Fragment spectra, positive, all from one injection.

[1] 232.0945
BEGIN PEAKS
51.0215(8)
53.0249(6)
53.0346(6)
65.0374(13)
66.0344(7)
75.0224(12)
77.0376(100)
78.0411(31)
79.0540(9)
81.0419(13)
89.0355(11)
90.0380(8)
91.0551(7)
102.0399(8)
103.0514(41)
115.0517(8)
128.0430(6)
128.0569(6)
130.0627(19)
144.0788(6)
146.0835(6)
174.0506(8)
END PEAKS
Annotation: Precursor loses C5H7NO3 to 103.0514. Small ions: 66.0344 C4H4N+. No formula scored well. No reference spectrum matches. RT = 40 s

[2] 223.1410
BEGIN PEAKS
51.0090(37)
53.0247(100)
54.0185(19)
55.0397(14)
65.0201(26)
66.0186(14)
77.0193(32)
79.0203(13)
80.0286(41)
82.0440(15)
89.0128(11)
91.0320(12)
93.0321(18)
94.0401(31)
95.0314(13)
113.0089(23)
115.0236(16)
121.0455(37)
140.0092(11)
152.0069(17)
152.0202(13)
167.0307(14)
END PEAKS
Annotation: Ion formula probably C12H19N2O2+. This scan alone may not settle the call. Some main peaks are unassigned, so the spectrum may be mixed. RT = 98 s

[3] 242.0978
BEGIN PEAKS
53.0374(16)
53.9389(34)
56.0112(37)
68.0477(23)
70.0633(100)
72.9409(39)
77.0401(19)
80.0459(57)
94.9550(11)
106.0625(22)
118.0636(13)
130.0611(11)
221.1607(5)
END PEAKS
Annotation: Precursor loses C6H10O5 to 80.0459. Small ions: 70.0633 C4H8N+. No formula scored well. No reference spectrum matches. RT = 35 s

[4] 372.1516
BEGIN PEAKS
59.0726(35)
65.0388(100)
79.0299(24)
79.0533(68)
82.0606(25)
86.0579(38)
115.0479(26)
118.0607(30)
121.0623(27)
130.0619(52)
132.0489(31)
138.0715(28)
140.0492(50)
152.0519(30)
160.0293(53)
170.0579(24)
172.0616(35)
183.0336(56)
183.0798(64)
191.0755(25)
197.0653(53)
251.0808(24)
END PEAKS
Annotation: Small ions: 65.0388 C5H5+. No formula scored well. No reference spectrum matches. RT = 86 s

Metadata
Species: Antarctic bacteria
Mass spectrometer: Agilent QTOF
Medium: M2
Study: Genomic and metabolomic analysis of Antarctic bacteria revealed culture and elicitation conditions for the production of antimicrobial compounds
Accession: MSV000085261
